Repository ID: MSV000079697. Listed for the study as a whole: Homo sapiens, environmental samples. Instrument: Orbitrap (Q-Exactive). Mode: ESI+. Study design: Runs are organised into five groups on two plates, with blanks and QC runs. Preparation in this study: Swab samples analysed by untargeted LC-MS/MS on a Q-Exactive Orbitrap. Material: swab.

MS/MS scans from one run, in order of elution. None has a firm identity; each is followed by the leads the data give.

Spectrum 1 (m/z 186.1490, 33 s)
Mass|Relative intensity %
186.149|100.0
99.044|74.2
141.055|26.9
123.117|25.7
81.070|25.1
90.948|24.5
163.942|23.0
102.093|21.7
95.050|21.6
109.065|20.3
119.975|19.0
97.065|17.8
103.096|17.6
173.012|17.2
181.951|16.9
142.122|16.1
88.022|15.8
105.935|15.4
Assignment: Main product ions: 123.117 C9H15+, 99.044 C5H7O2+. Composition C10H20NO2+; not identified further.

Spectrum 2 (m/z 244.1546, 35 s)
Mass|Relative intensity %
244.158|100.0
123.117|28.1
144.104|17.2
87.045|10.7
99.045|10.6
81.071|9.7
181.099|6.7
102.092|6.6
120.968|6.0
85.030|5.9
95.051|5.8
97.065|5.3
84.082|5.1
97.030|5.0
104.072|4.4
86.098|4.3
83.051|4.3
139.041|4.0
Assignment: By mass alone: 123.117 C9H15+, 102.092 C5H12NO+, 99.045 C5H7O2+, 97.065 C6H9O+, 87.045 C4H7O2+.

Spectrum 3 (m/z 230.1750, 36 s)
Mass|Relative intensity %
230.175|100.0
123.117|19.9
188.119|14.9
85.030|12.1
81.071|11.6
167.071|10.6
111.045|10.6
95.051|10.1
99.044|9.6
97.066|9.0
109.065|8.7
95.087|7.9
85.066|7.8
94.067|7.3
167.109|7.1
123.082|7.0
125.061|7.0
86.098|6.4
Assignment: Assigned ions: 123.117 C9H15+, 111.045 C6H7O2+, 99.044 C5H7O2+, 81.071 C6H9+. Composition C12H24NO3+; not identified further.

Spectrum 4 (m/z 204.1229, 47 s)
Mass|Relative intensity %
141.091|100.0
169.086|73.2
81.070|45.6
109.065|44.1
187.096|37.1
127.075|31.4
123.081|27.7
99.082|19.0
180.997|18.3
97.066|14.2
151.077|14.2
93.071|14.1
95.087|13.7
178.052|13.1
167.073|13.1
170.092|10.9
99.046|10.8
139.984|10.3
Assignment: Mass differences fit NH3 to 187.096, H2O + NH3 to 169.086. Main product ions: 169.086 C9H13O3+, 141.091 C8H13O2+. Ion C9H18NO4+, likely [M+NH4]+ of C9H14O4; structure open.

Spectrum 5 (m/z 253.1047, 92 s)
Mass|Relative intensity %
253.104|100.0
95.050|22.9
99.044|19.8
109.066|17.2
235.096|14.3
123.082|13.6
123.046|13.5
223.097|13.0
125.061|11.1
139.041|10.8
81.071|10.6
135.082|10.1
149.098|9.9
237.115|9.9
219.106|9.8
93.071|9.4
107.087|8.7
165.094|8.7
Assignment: Main product ions: 99.044 C5H7O2+, 95.050 C6H7O+. Tentative composition C11H18NaO5+.

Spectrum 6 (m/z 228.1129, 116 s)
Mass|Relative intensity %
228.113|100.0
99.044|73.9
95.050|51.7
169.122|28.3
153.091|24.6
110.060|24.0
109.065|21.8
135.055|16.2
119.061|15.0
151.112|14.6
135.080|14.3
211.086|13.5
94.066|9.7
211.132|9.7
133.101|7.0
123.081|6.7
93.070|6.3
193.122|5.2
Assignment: Mass differences fit NH3 to 211.086. Fragment formulas: 110.060 C6H8NO+, 95.050 C6H7O+. Ion C13H14N3O+, likely [M+H]+ of C13H13N3O; structure open.

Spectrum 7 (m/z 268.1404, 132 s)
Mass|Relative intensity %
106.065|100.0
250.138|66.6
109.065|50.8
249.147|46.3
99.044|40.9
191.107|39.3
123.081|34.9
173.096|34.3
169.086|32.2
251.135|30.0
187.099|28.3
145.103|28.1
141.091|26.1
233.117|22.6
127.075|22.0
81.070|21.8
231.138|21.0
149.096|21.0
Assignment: By mass alone: 109.065 C7H9O+, 106.065 C7H8N+.

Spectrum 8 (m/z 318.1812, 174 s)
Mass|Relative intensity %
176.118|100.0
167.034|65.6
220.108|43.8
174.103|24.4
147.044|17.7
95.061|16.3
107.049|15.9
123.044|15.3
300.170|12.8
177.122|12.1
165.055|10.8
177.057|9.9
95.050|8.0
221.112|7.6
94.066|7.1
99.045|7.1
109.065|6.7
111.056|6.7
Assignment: By mass alone: 174.103 C10H12N3+, 123.044 C7H7O2+, 107.049 C7H7O+, 95.061 C5H7N2+, 95.050 C6H7O+.

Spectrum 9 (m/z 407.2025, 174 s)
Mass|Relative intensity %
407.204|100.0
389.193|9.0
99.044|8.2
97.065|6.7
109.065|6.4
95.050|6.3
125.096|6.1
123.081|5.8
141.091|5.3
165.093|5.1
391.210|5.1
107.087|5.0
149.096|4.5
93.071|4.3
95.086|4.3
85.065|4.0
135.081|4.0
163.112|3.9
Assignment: Mass differences fit H2O to 389.193. Ion C20H32NaO7+, likely [M+Na]+ of C20H32O7; structure open. This scan alone may not settle the call.

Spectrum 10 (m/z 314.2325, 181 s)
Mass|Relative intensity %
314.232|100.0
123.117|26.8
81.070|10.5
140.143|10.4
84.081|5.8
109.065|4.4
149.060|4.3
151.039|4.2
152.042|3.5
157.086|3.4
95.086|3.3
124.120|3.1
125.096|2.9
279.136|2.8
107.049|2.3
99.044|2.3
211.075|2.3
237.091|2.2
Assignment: Main product ions: 140.143 C9H18N+, 123.117 C9H15+, 84.081 C5H10N+, 81.070 C6H9+. Tentative composition C17H32NO4+.

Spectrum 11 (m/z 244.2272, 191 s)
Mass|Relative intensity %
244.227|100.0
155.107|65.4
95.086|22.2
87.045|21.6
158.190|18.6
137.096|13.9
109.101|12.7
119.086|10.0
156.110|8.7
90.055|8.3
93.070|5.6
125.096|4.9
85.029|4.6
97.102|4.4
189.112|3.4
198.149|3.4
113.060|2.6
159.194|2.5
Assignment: Fragments: 158.190 C10H24N+, 95.086 C7H11+, 87.045 C4H7O2+. Composition C14H30NO2+; not identified further.
Structure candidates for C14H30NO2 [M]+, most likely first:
- 3-carboxypropyl-dimethyl-octylazanium, CCCCCCCC[N+](C)(C)CCCC(=O)O (30%)
- not listed (70%)

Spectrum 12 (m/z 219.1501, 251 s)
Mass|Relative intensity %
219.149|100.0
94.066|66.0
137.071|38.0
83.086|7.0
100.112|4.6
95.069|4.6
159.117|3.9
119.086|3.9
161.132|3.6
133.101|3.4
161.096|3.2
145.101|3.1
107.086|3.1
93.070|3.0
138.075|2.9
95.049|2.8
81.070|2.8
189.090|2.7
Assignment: Likely 1-cyclohexyl-3-phenylurea, O=C(Nc1ccccc1)NC1CCCCC1 (C13H18N2O, [M+H]+).
Structure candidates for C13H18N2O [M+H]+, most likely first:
- 1-cyclohexyl-3-phenylurea, O=C(Nc1ccccc1)NC1CCCCC1 (76%)
- not listed (24%)

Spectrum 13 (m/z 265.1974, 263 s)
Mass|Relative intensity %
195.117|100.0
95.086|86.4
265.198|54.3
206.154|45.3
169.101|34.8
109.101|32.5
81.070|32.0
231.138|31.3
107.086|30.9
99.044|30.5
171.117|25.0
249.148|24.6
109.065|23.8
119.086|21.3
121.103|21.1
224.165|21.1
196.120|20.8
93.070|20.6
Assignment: By mass alone: 119.086 C9H11+, 109.101 C8H13+, 107.086 C8H11+, 95.086 C7H11+, 81.070 C6H9+.

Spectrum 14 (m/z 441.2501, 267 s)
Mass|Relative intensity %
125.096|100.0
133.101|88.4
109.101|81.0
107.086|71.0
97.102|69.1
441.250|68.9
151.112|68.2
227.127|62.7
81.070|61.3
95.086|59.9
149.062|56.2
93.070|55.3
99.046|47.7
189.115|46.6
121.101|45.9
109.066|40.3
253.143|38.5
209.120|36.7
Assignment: Tentative composition C23H37O8+. May be an in-source fragment.

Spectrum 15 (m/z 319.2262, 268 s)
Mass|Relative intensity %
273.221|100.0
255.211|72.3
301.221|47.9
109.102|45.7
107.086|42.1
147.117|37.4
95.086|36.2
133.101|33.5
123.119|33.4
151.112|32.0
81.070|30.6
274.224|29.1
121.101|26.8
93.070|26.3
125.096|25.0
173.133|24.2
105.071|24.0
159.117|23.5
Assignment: Mass differences fit CH2O2 to 273.221, CH2O2 + H2O to 255.211. By mass alone: 151.112 C10H15O+, 147.117 C11H15+, 109.102 C8H13+, 107.086 C8H11+, 95.086 C7H11+.
